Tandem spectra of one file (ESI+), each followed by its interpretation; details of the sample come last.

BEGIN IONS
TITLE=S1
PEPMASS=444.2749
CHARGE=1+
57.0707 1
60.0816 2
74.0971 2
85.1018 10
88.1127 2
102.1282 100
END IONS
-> Tentative formulas, best first: C26H38NO5+ (88% of fragment height). If C26H38NO5+: main product ions: 102.1282 C6H16N+, 85.1018 C6H13+. Retention 2.6 min. Collision energy 30.

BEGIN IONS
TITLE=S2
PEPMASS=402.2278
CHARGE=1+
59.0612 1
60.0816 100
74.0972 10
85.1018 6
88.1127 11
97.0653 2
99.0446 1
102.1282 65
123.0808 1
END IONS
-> Fragments with one fitting formula: 102.1282 C6H16N+, 88.1127 C5H14N+, 85.1018 C6H13+, 74.0972 C4H12N+. Retention 2.6 min. Collision energy 30.

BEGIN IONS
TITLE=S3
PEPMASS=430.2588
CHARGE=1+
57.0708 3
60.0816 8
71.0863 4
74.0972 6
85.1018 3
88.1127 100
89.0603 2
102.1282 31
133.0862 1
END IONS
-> Tentative formulas, best first: C25H36NO5+ (85% of fragment height). If C25H36NO5+: main product ions: 102.1282 C6H16N+, 88.1127 C5H14N+, 74.0972 C4H12N+, 71.0863 C5H11+, 60.0816 C3H10N+. Retention 2.6 min. Collision energy 30.

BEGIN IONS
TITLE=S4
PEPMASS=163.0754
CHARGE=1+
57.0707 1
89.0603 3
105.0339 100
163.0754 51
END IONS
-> Likely formula C10H10O2 ([M+H]+, ion C10H11O2+). (p = 0.77). Retention 2.6 min. Collision energy 30.
Annotated peaks: 163.0754 C10H11O2+ precursor; 105.0339 C7H5O+ (C3H6O lost)
Possible structures for C10H10O2 [M+H]+ (probability): 0.33 Allyl benzoate, C=CCOC(=O)c1ccccc1; 0.10 1-hexa-1,3,5-triynoxybutan-2-ol, C#CC#CC#COCC(O)CC; 0.06 1-(7-methoxycyclohepta-1,3,4,6-tetraen-1-yl)ethanone, COC1=CC=C=CC=C1C(C)=O; 0.51 other

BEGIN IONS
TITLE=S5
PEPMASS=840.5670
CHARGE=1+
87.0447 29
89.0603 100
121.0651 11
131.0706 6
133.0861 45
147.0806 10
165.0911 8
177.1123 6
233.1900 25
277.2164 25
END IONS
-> Likely formula C42H78O15 ([M+NH4]+, ion C42H82NO15+). (p = 0.73). Retention 2.6 min. Collision energy 30.
Annotated peaks: 277.2164 C18H29O2+; 233.1900 C16H25O+; 177.1123 C8H17O4+; 165.0911 C10H13O2+; 147.0806 C10H11O+; 133.0861 C6H13O3+; 131.0706 C6H11O3+; 121.0651 C8H9O+; 89.0603 C4H9O2+; 87.0447 C4H7O2+
Possible structures for C42H78O15 [M+NH4]+ (probability): 0.30 Triton X-100.14, CC(C)(C)CC(C)(C)c1ccc(OCCOCCOCCOCCOCCOCCOCCOCCOCCOCCOCCOCCOCCOCCO)cc1; 0.15 CCCCCCCCc1ccc(OCCOCCOCCOCCOCCOCCOCCOCCOCCOCCOCCOCCOCCOCCO)cc1; 0.55 other

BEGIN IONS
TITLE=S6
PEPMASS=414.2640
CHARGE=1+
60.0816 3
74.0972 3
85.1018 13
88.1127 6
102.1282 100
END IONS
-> Tentative formulas, best first: C25H36NO4+ (91% of fragment height). If C25H36NO4+: fragment formulas: 102.1282 C6H16N+, 88.1127 C5H14N+, 85.1018 C6H13+. Retention 2.7 min. Collision energy 30.

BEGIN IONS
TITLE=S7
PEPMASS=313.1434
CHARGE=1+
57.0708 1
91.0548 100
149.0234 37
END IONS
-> [M+H]+ of C19H20O4; probably Benzyl butyl phthalate, CCCCOC(=O)c1ccccc1C(=O)OCc1ccccc1 or a near isomer. (p = 0.81). Retention 2.7 min. Collision energy 30.
Annotated peaks: 149.0234 C8H5O3+; 91.0548 C7H7+
Possible structures for C19H20O4 [M+H]+ (probability): 0.81 Benzyl butyl phthalate, CCCCOC(=O)c1ccccc1C(=O)OCc1ccccc1; 0.19 other

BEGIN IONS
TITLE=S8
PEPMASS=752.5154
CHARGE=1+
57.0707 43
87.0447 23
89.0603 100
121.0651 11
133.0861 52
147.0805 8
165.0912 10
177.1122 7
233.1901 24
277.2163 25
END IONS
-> Likely CC(C)(C)CC(C)(C)c1ccc(OCCOCCOCCOCCOCCOCCOCCOCCOCCOCCOCCOCCO)cc1 (C38H70O13, [M+NH4]+). (p = 0.75). Retention 2.7 min. Collision energy 30.
Annotated peaks: 277.2163 C18H29O2+; 233.1901 C16H25O+; 177.1122 C8H17O4+; 165.0912 C10H13O2+; 147.0805 C10H11O+; 133.0861 C6H13O3+; 121.0651 C8H9O+; 89.0603 C4H9O2+; 87.0447 C4H7O2+; 57.0707 C4H9+
Possible structures for C38H70O13 [M+NH4]+ (probability): 0.75 CC(C)(C)CC(C)(C)c1ccc(OCCOCCOCCOCCOCCOCCOCCOCCOCCOCCOCCOCCO)cc1; 0.04 CCCCCCCCc1ccc(OCCOCCOCCOCCOCCOCCOCCOCCOCCOCCOCCOCCO)cc1; 0.21 other

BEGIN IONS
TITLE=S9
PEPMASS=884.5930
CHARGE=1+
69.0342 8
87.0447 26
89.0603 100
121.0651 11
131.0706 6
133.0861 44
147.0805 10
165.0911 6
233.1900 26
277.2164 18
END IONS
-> [M+NH4]+ of C44H82O16; best candidate, uncertain: CC(C)(C)CC(C)(C)c1ccc(OCCOCCOCCOCCOCCOCCOCCOCCOCCOCCOCCOCCOCCOCCOCCO)cc1. (p = 0.55). Retention 2.7 min. Collision energy 30.
Annotated peaks: 277.2164 C18H29O2+; 233.1900 C16H25O+; 165.0911 C10H13O2+; 147.0805 C10H11O+; 133.0861 C6H13O3+; 131.0706 C6H11O3+; 121.0651 C8H9O+; 89.0603 C4H9O2+; 87.0447 C4H7O2+; 69.0342 C4H5O+
Possible structures for C44H82O16 [M+NH4]+ (probability): 0.55 CC(C)(C)CC(C)(C)c1ccc(OCCOCCOCCOCCOCCOCCOCCOCCOCCOCCOCCOCCOCCOCCOCCO)cc1; 0.45 other

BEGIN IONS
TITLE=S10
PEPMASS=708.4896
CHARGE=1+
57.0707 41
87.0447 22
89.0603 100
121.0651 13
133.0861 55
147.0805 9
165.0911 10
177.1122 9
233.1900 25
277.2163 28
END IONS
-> Likely Octoxynol-11, CC(C)(C)CC(C)(C)c1ccc(OCCOCCOCCOCCOCCOCCOCCOCCOCCOCCOCCO)cc1 (C36H66O12, [M+NH4]+). (p = 0.76). Retention 2.7 min. Collision energy 30.
Annotated peaks: 277.2163 C18H29O2+; 233.1900 C16H25O+; 177.1122 C8H17O4+; 165.0911 C10H13O2+; 147.0805 C10H11O+; 133.0861 C6H13O3+; 121.0651 C8H9O+; 89.0603 C4H9O2+; 87.0447 C4H7O2+; 57.0707 C4H9+
Possible structures for C36H66O12 [M+NH4]+ (probability): 0.76 Octoxynol-11, CC(C)(C)CC(C)(C)c1ccc(OCCOCCOCCOCCOCCOCCOCCOCCOCCOCCOCCO)cc1; 0.03 CCCCCCCCc1ccc(OCCOCCOCCOCCOCCOCCOCCOCCOCCOCCOCCO)cc1; 0.21 other

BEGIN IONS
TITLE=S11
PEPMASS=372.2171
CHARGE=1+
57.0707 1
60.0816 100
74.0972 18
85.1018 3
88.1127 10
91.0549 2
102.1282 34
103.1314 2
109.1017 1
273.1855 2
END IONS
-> Tentative composition C22H30NO4+. (p = 0.82). Retention 2.7 min. Collision energy 30.

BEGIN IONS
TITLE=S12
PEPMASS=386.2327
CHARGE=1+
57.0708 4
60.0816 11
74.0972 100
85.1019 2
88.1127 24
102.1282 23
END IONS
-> Tentative formulas, best first: C23H32NO4+ (80% of fragment height). If C23H32NO4+: main product ions: 102.1282 C6H16N+, 88.1127 C5H14N+, 74.0972 C4H12N+, 60.0816 C3H10N+. Retention 2.7 min. Collision energy 30.

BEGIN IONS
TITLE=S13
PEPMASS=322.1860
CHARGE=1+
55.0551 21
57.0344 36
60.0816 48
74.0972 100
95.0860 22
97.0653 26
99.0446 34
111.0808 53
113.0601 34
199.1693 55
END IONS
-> Tentative composition C14H28NO7+. (p = 0.76). Retention 2.8 min. Collision energy 30.
Annotated peaks: 199.1693 C12H23O2+; 113.0601 C6H9O2+; 111.0808 C7H11O+; 99.0446 C5H7O2+; 97.0653 C6H9O+; 95.0860 C7H11+; 57.0344 C3H5O+; 55.0551 C4H7+

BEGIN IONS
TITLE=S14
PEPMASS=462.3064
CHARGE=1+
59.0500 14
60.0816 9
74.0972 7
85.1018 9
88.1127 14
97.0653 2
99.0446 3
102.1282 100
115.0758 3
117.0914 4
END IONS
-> Tentative formulas, best first: C23H44NO8+ (75% of fragment height). If C23H44NO8+: fragments: 85.1018 C6H13+, 59.0500 C3H7O+. Retention 2.8 min. Collision energy 30.

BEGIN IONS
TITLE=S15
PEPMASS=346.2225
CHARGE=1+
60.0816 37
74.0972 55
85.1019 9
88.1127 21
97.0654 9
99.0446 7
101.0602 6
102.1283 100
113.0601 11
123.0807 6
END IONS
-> Tentative composition C17H32NO6+. (p = 0.89) The spectrum may be mixed. Retention 2.8 min. Collision energy 30.
Annotated peaks: 123.0807 C8H11O+; 113.0601 C6H9O2+; 101.0602 C5H9O2+; 99.0446 C5H7O2+; 97.0654 C6H9O+; 85.1019 C6H13+

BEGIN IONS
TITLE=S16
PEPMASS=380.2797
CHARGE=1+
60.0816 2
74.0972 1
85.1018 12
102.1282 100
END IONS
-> Tentative composition C22H38NO4+. (p = 0.86). Retention 2.8 min. Collision energy 30.
Annotated peaks: 102.1282 C6H16N+; 85.1018 C6H13+

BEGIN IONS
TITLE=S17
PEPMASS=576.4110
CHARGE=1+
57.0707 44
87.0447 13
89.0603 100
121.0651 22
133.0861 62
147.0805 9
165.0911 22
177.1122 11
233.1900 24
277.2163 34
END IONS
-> [M+NH4]+ of C30H54O9; best candidate, uncertain: Anapoe-X-114, CC(C)(C)CC(C)(C)c1ccc(OCCOCCOCCOCCOCCOCCOCCOCCO)cc1. (p = 0.53). Retention 2.8 min. Collision energy 30.
Annotated peaks: 277.2163 C18H29O2+; 233.1900 C16H25O+; 177.1122 C8H17O4+; 165.0911 C10H13O2+; 147.0805 C10H11O+; 133.0861 C6H13O3+; 121.0651 C8H9O+; 89.0603 C4H9O2+; 87.0447 C4H7O2+; 57.0707 C4H9+
Possible structures for C30H54O9 [M+NH4]+ (probability): 0.53 Anapoe-X-114, CC(C)(C)CC(C)(C)c1ccc(OCCOCCOCCOCCOCCOCCOCCOCCO)cc1; 0.11 CCCCCCCCc1ccc(OCCOCCOCCOCCOCCOCCOCCOCCO)cc1; 0.36 other

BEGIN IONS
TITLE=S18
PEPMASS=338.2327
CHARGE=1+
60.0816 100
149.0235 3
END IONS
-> Tentative composition C19H32NO4+. This scan alone may not settle the call. (p = 0.72). Retention 2.8 min. Collision energy 30.
Annotated peaks: 60.0816 C3H10N+

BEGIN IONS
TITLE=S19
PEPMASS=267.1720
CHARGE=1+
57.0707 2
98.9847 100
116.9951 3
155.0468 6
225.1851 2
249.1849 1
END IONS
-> Likely Tributyl phosphate, CCCCOP(=O)(OCCCC)OCCCC (C12H27O4P, [M+H]+). (p = 0.90). Retention 2.8 min. Collision energy 30.
Annotated peaks: 155.0468 C4H12O4P+; 98.9847 H4O4P+
Possible structures for C12H27O4P [M+H]+ (probability): 0.90 Tributyl phosphate, CCCCOP(=O)(OCCCC)OCCCC; 0.10 other

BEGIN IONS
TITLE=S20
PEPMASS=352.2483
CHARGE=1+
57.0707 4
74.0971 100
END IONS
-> Tentative composition C20H34NO4+. (p = 0.78). Retention 2.8 min. Collision energy 30.
Annotated peaks: 74.0971 C4H12N+
Possible structures for C20H33NO4 [M+H]+ (probability): 0.12 CCCOc1cc(O)ccc1C(=O)OCC(C(C)CC)N(CC)CC; 0.03 CCCCOc1cc(C(=O)OCC(C(C)C)N(CC)CC)ccc1O; 0.85 other

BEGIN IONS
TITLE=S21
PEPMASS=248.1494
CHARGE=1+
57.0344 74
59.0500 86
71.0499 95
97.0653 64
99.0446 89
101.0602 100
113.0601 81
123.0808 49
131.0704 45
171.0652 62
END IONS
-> Tentative composition C11H22NO5+. (p = 0.87). Retention 2.9 min. Collision energy 30.
Annotated peaks: 171.0652 C8H11O4+ (C3H11NO lost); 131.0704 C6H11O3+; 123.0808 C8H11O+; 113.0601 C6H9O2+; 101.0602 C5H9O2+; 99.0446 C5H7O2+; 97.0653 C6H9O+; 71.0499 C4H7O+; 59.0500 C3H7O+; 57.0344 C3H5O+

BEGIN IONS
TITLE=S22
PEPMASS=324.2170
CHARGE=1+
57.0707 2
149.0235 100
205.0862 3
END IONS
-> Tentatively 2-O-(3-methylbutyl) 1-O-pentyl benzene-1,2-dicarboxylate, CCCCCOC(=O)c1ccccc1C(=O)OCCC(C)C or a related isomer (C18H26O4, [M+NH4]+). Class: Benzene and substituted derivatives. (p = 0.51). Retention 2.9 min. Collision energy 30.
Annotated peaks: 149.0235 C8H5O3+

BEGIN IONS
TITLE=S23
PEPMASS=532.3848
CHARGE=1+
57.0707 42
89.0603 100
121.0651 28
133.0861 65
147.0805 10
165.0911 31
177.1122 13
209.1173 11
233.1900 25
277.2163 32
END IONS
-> Likely CC(C)(C)CC(C)(C)c1ccc(OCCOCCOCCOCCOCCOCCOCCO)cc1 (C28H50O8, [M+NH4]+). (p = 0.78). Retention 2.9 min. Collision energy 30.
Annotated peaks: 277.2163 C18H29O2+; 233.1900 C16H25O+; 209.1173 C12H17O3+; 165.0911 C10H13O2+; 147.0805 C10H11O+; 121.0651 C8H9O+; 57.0707 C4H9+
Possible structures for C28H50O8 [M+NH4]+ (probability): 0.78 CC(C)(C)CC(C)(C)c1ccc(OCCOCCOCCOCCOCCOCCOCCO)cc1; 0.22 other

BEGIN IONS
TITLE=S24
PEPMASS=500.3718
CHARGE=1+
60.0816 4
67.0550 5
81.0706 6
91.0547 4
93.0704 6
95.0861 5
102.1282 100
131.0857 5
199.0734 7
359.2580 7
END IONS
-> Fragments with one fitting formula: 102.1282 C6H16N+, 95.0861 C7H11+, 93.0704 C7H9+, 81.0706 C6H9+. Retention 2.9 min. Collision energy 30.

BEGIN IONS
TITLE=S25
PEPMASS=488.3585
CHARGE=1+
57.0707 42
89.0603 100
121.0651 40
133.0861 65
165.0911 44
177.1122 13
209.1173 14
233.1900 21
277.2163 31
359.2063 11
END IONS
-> Likely CC(C)(C)CC(C)(C)c1ccc(OCCOCCOCCOCCOCCOCCO)cc1 (C26H46O7, [M+NH4]+). (p = 0.78). Retention 2.9 min. Collision energy 30.
Annotated peaks: 359.2063 C18H31O7+; 233.1900 C16H25O+; 209.1173 C12H17O3+; 165.0911 C10H13O2+; 121.0651 C8H9O+; 57.0707 C4H9+
Possible structures for C26H46O7 [M+NH4]+ (probability): 0.78 CC(C)(C)CC(C)(C)c1ccc(OCCOCCOCCOCCOCCOCCO)cc1; 0.22 other

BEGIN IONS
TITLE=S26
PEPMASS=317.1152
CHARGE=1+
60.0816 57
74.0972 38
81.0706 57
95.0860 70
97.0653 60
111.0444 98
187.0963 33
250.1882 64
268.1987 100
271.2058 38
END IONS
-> Ion formula C16H22KO4+; adduct and structure open. Another ion of the same compound would help confirm this. (p = 0.98). Retention 2.9 min. Collision energy 30.
Annotated peaks: 187.0963 C9H15O4+; 111.0444 C6H7O2+; 97.0653 C6H9O+; 95.0860 C7H11+; 81.0706 C6H9+

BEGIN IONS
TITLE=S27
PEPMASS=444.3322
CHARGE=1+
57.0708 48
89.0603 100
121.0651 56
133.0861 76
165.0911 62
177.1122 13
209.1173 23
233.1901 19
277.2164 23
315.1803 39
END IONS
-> Likely CC(C)(C)CC(C)(C)c1ccc(OCCOCCOCCOCCOCCO)cc1 (C24H42O6, [M+NH4]+). Class: Benzene and substituted derivatives. (p = 0.76). Retention 2.9 min. Collision energy 30.
Annotated peaks: 315.1803 C16H27O6+; 233.1901 C16H25O+; 209.1173 C12H17O3+; 165.0911 C10H13O2+; 121.0651 C8H9O+; 57.0708 C4H9+
Possible structures for C24H42O6 [M+NH4]+ (probability): 0.76 CC(C)(C)CC(C)(C)c1ccc(OCCOCCOCCOCCOCCO)cc1; 0.24 other

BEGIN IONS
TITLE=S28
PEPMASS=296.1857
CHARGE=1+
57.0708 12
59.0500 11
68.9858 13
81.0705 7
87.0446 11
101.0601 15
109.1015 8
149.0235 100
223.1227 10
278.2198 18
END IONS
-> Likely formula C16H22O4 ([M+NH4]+, ion C16H26NO4+). (p = 0.75). Retention 2.9 min. Collision energy 30.
Annotated peaks: 149.0235 C8H5O3+; 109.1015 C8H13+; 101.0601 C5H9O2+; 87.0446 C4H7O2+; 81.0705 C6H9+; 59.0500 C3H7O+; 57.0708 C4H9+
Possible structures for C16H22O4 [M+NH4]+ (probability): 0.08 Dibutyl phthalate, CCCCOC(=O)c1ccccc1C(=O)OCCCC; 0.06 Octyl hydrogen phthalate, CCCCCCCCOC(=O)c1ccccc1C(=O)O; 0.05 MEHP, CCCCC(CC)COC(=O)c1ccccc1C(=O)O; 0.81 other

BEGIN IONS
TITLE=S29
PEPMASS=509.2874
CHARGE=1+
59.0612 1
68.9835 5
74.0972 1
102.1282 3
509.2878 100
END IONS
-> Ion formula C26H46KO7+; adduct and structure open. Another ion of the same compound would help confirm this. Retention 2.9 min. Collision energy 30.

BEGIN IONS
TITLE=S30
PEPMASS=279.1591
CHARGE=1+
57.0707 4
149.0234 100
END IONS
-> Tentatively Dibutyl phthalate, CCCCOC(=O)c1ccccc1C(=O)OCCCC or a related isomer (C16H22O4, [M+H]+). (p = 0.61). Retention 3.0 min. Collision energy 30.
Annotated peaks: 149.0234 C8H5O3+
Possible structures for C16H22O4 [M+H]+ (probability): 0.41 Dibutyl phthalate, CCCCOC(=O)c1ccccc1C(=O)OCCCC; 0.11 Diisobutyl phthalate, CC(C)COC(=O)c1ccccc1C(=O)OCC(C)C; 0.08 Octyl hydrogen phthalate, CCCCCCCCOC(=O)c1ccccc1C(=O)O; 0.40 other

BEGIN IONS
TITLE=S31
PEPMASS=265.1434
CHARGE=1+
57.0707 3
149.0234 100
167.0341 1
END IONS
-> Likely formula C15H20O4 ([M+H]+, ion C15H21O4+). (p = 0.71). Retention 3.0 min. Collision energy 30.
Annotated peaks: 149.0234 C8H5O3+
Possible structures for C15H20O4 [M+H]+ (probability): 0.20 2-heptoxycarbonylbenzoic acid, CCCCCCCOC(=O)c1ccccc1C(=O)O; 0.80 other

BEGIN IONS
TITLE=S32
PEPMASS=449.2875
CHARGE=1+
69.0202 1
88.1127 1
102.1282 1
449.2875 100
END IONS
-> Ion formula C24H42NaO6+; adduct and structure open. Another ion of the same compound would help confirm this. Retention 3.0 min. Collision energy 30.

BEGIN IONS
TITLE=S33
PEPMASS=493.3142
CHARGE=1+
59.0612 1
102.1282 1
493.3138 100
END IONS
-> Ion formula C26H46NaO7+; adduct and structure open. Another ion of the same compound would help confirm this. Retention 3.0 min. Collision energy 30.

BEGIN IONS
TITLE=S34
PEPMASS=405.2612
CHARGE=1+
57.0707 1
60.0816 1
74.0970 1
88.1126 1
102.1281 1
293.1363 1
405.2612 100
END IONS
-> Ion formula C22H38NaO5+; adduct and structure open. Another ion of the same compound would help confirm this. Retention 3.1 min. Collision energy 30.

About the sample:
Source: Homo sapiens
Instrument: Thermo Q Exactive Orbitrap
Study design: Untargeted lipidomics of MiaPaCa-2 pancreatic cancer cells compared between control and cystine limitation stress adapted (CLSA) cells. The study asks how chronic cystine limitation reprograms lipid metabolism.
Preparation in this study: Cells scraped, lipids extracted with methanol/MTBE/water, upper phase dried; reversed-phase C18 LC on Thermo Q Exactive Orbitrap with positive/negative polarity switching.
Run details: material: pancreatic cancer cells; strain: MiaPaCa-2; extract: methanol/MTBE/water lipid extraction (upper MTBE phase); chromatography: Reversed phase; Cadenza CD-C18 HPLC column (3.0 μm) 2.0 mm i.d. x 150 mm length (Imtakt, CD025)
Study: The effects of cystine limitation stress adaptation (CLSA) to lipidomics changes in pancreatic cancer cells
